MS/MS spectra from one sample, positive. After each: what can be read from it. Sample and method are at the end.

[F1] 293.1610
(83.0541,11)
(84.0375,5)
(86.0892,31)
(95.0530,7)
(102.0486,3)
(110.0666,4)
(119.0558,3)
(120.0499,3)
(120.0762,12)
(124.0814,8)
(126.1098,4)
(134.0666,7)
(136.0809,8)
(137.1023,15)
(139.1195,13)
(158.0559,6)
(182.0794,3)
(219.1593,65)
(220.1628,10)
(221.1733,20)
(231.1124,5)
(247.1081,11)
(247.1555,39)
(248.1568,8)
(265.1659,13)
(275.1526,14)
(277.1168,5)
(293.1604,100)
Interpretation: Likely formula C14H20N4O3 ([M+H]+, ion C14H21N4O3+). A better scan would help confirm this. (p = 0.77). It comes off at 52 s.
Peaks: 120.0762 C3H10N3O2+; 158.0559 C5H8N3O3+; 219.1593 C12H19N4+ (C2H2O3 lost); 231.1124 C13H15N2O2+ (CH6N2O lost); 247.1081 C13H15N2O3+ (CH6N2 lost); 247.1555 C13H19N4O+ (CH2O2 lost); 265.1659 C13H21N4O2+ (CO lost); 293.1604 precursor

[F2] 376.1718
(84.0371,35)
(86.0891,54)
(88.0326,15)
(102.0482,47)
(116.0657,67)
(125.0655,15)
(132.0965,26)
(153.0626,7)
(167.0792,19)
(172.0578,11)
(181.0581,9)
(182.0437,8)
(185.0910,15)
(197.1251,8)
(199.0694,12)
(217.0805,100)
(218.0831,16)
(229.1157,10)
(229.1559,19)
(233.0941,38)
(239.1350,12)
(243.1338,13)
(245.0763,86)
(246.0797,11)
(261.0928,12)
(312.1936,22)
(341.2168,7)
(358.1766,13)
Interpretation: Ion formula probably C15H26N3O8+. A better scan would help confirm this. It comes off at 54 s.

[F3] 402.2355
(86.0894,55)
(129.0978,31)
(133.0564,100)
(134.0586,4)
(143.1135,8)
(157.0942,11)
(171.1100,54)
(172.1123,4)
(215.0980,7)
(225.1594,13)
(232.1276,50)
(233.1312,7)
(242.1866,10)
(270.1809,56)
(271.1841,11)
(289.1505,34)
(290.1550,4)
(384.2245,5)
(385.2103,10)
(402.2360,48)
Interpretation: Likely formula C17H31N5O6 ([M+H]+, ion C17H32N5O6+). (p = 0.80). It comes off at 56 s.
Peaks: 215.0980 C4H15N4O6+; 225.1594 C12H21N2O2+; 232.1276 C9H18N3O4+; 242.1866 C12H24N3O2+; 270.1809 C13H24N3O3+; 289.1505 C11H21N4O5+; 384.2245 C17H30N5O5+ (H2O lost); 402.2360 precursor

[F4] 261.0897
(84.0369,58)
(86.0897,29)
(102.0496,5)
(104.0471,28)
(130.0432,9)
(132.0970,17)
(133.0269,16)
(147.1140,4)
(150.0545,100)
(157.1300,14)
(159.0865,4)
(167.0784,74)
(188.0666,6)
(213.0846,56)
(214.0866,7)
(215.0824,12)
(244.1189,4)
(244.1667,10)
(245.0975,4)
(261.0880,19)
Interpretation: [M+H]+ of C10H16N2O4S; a weak lead is PyroGlu-Met, CSCCC(NC(=O)C1CCC(=O)N1)C(=O)O or something close to it. Some main peaks are unassigned, so the spectrum may be mixed. It comes off at 57 s.

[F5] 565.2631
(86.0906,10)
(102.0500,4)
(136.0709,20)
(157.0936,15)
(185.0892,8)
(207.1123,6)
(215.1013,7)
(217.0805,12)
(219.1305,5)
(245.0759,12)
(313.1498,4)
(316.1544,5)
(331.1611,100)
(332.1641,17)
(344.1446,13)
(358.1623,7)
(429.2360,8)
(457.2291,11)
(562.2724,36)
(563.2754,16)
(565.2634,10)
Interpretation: Likely formula C25H36N6O9 ([M+H]+, ion C25H37N6O9+). (p = 0.74). It comes off at 58 s.
Peaks: 136.0709 C3H10N3O3+; 207.1123 C11H15N2O2+; 215.1013 C9H15N2O4+; 217.0805 C8H13N2O5+; 316.1544 C18H22NO4+; 331.1611 C13H23N4O6+; 344.1446 C14H22N3O7+; 457.2291 C20H33N4O8+; 565.2634 precursor

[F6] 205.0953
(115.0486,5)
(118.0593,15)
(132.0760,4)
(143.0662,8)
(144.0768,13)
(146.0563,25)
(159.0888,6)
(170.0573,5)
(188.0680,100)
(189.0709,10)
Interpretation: Ion formula probably C11H13N2O2+. A better scan would help confirm this. It comes off at 59 s.

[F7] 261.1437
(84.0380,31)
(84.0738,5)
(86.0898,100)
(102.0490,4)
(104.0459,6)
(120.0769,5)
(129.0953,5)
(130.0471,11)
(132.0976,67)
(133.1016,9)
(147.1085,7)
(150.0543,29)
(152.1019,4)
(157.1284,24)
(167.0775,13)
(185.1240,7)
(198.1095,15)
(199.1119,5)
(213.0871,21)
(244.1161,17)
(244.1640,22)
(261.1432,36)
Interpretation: Ion formula probably C11H21N2O5+. Some main peaks are unassigned, so the spectrum may be mixed. It comes off at 59 s.

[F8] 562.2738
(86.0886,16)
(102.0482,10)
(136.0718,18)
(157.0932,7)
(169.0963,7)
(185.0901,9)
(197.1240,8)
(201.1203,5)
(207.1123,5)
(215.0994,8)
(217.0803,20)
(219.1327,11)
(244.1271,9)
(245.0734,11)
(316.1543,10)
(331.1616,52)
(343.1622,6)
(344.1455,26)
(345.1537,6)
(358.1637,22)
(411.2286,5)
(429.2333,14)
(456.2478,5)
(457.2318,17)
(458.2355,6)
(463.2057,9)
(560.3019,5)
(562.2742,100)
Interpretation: Ion formula probably C23H40N5O11+. The call may need more than this one scan. (p = 0.50). It comes off at 59 s.
Peaks: 136.0718 C3H10N3O3+; 169.0963 C8H13N2O2+; 197.1240 C5H17N4O4+; 207.1123 C11H15N2O2+; 215.0994 C4H15N4O6+; 217.0803 C8H13N2O5+; 219.1327 C9H19N2O4+; 244.1271 C10H18N3O4+; 343.1622 C14H23N4O6+; 344.1455 C14H22N3O7+; 345.1537 C16H25O8+; 358.1637 C20H24NO5+; 562.2742 precursor

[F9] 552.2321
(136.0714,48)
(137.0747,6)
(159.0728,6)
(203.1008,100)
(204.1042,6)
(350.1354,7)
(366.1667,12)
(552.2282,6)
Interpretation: [M+H]+ of C24H33N5O10; a weak lead is CC(NC(=O)C(N)CC(=O)O)C(=O)NC(Cc1ccc(O)cc1)C(=O)N1CCCC1C(=O)NC(CO)C(=O)O or something close to it. (p = 0.55). It comes off at 59 s.
Ranked candidates for C24H33N5O10 [M+H]+: CC(NC(=O)C(N)CC(=O)O)C(=O)NC(Cc1ccc(O)cc1)C(=O)N1CCCC1C(=O)NC(CO)C(=O)O, p=0.55; other, p=0.45
Peaks: 136.0714 C3H10N3O3+; 552.2282 precursor

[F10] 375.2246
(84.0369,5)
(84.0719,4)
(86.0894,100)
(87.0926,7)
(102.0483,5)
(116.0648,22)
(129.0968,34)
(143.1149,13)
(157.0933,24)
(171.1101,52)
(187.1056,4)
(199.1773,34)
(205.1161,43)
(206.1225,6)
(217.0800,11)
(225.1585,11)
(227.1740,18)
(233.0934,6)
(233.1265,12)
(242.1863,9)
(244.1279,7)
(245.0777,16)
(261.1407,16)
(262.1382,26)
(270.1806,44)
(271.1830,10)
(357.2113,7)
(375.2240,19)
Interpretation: Ion formula probably C16H31N4O6+. A better scan would help confirm this. It comes off at 61 s.

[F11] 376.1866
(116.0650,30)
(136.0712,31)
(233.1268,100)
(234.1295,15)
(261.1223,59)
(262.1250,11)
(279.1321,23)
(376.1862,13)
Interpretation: [M+H]+ of C19H25N3O5; probably Pro-Tyr-Pro, O=C(NC(Cc1ccc(O)cc1)C(=O)N1CCCC1C(=O)O)C1CCCN1 or a near isomer. (p = 0.73). It comes off at 63 s.
Ranked candidates for C19H25N3O5 [M+H]+: Pro-Tyr-Pro, O=C(NC(Cc1ccc(O)cc1)C(=O)N1CCCC1C(=O)O)C1CCCN1, p=0.73; other, p=0.27
Peaks: 136.0712 C3H10N3O3+; 233.1268 C13H17N2O2+; 261.1223 C14H17N2O3+; 279.1321 C14H19N2O4+ (C5H7NO lost); 376.1862 precursor

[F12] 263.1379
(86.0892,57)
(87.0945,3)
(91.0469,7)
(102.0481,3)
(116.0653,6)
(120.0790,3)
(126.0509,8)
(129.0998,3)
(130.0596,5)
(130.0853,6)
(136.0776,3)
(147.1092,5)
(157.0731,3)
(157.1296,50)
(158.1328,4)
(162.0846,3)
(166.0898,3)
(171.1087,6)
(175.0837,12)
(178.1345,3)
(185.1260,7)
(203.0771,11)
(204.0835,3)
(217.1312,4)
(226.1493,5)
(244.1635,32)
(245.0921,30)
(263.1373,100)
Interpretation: Ion formula probably C14H19N2O3+. A better scan would help confirm this. Some main peaks are unassigned, so the spectrum may be mixed. It comes off at 64 s.

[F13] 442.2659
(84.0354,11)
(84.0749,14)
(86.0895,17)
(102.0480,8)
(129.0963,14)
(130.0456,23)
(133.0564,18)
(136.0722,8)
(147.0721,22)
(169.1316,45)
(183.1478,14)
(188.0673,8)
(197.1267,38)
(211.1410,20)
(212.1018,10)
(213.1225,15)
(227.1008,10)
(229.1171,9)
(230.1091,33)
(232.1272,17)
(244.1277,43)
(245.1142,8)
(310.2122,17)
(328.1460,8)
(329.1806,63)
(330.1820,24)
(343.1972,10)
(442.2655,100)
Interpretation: Likely formula C20H35N5O6 ([M+H]+, ion C20H36N5O6+). (p = 0.77). It comes off at 64 s.
Peaks: 136.0722 C3H10N3O3+; 183.1478 C10H19N2O+; 211.1410 C6H19N4O4+; 212.1018 C9H14N3O3+; 213.1225 C10H17N2O3+; 229.1171 C10H17N2O4+; 232.1272 C9H18N3O4+; 244.1277 C10H18N3O4+; 245.1142 C10H17N2O5+; 310.2122 C16H28N3O3+; 329.1806 C14H25N4O5+; 343.1972 C15H27N4O5+ (C5H9NO lost); 442.2655 precursor

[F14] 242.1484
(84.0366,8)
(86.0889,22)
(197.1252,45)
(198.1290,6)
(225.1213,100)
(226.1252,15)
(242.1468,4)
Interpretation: Likely formula C11H19N3O3 ([M+H]+, ion C11H20N3O3+). (p = 0.75). It comes off at 66 s.
Peaks: 225.1213 C11H17N2O3+ (NH3 lost); 242.1468 precursor

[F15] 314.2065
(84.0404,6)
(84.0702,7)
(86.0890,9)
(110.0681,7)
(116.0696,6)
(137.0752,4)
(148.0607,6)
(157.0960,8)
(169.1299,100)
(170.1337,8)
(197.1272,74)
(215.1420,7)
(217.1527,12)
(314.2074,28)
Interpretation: The ion is C15H28N3O4+. A better scan would help confirm this. It comes off at 67 s.

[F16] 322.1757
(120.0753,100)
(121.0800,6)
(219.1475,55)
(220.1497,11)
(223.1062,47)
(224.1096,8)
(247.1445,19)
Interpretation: [M+H]+ of C16H23N3O4; a weak lead is Val-Phe-Gly, CC(C)C(N)C(=O)NC(Cc1ccccc1)C(=O)NCC(=O)O or something close to it. A better scan would help confirm this. (p = 0.64). It comes off at 69 s.
Ranked candidates for C16H23N3O4 [M+H]+: Val-Phe-Gly, CC(C)C(N)C(=O)NC(Cc1ccccc1)C(=O)NCC(=O)O, p=0.64; Phe-Val-Gly, CC(C)C(NC(=O)C(N)Cc1ccccc1)C(=O)NCC(=O)O, p=0.03; other, p=0.33
Peaks: 120.0753 C3H10N3O2+; 219.1475 C13H19N2O+; 223.1062 C11H15N2O3+ (C5H9NO lost); 247.1445 C14H19N2O2+ (C2H5NO2 lost)

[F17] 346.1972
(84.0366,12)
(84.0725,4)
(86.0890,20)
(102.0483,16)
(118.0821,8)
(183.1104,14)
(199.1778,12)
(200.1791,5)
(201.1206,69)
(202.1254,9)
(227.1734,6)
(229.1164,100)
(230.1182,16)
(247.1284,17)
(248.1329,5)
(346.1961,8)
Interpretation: Likely formula C15H27N3O6 ([M+H]+, ion C15H28N3O6+). It comes off at 69 s.

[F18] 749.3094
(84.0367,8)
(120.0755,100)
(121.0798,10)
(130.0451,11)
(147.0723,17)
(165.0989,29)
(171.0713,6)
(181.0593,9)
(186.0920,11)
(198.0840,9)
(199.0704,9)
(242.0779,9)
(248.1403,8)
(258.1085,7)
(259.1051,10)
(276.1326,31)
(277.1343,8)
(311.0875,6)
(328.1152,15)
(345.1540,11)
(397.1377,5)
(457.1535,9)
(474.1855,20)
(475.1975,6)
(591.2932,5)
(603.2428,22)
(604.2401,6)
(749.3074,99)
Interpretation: Likely formula C32H44N8O13 ([M+H]+, ion C32H45N8O13+). (p = 0.80). It comes off at 70 s.
Ranked candidates: C=C(NC(=O)C(CCC(N)=O)NC(=O)C(N)Cc1ccccc1)C(=O)NC(CCC(=O)O)C(=O)NC(CCC(=O)O)C(=O)NC(CCC(N)=O)C(=O)O as [M+H]+ (in silico), p=0.17; NC(=O)CCC(NC(=O)C(CCC(=O)O)NC(=O)C(CCC(=O)O)NC(=O)C(CO)NC(=O)C(CCC(N)=O)NC(=O)C(N)Cc1ccccc1)C(=O)O as [M+H-H2O]+, p=0.07; other, p=0.76
Peaks: 120.0755 C3H10N3O2+; 181.0593 C8H9N2O3+; 186.0920 C12H12NO+; 199.0704 C8H11N2O4+; 276.1326 C14H18N3O3+; 474.1855 C23H28N3O8+; 749.3074 precursor

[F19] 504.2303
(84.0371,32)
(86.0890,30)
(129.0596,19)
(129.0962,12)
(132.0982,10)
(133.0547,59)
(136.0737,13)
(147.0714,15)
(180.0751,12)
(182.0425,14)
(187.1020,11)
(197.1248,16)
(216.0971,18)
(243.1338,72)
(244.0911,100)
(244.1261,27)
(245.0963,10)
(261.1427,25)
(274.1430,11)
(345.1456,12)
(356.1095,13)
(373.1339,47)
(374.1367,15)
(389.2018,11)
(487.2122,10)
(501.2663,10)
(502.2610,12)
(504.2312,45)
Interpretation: Ion formula probably C20H34N5O10+. (p = 0.59). It comes off at 71 s.
Peaks: 180.0751 C8H10N3O2+; 197.1248 C5H17N4O4+; 216.0971 C8H14N3O4+; 243.1338 C11H19N2O4+; 244.0911 C9H14N3O5+; 244.1261 C5H18N5O6+; 261.1427 C11H21N2O5+; 274.1430 C16H20NO3+; 345.1456 C18H21N2O5+; 373.1339 C14H21N4O8+; 389.2018 C16H29N4O7+; 504.2312 precursor

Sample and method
Species named by the depositors: Homo sapiens
Mass spectrometer: maXis
Setting: aerobic
Medium: tryptic soy broth
Method: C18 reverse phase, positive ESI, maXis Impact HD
Material: culture supernatant
Extract: SPE, 100% methanol elution
Project: HMP cultures full set
Keywords: bacteria, cultures, gut
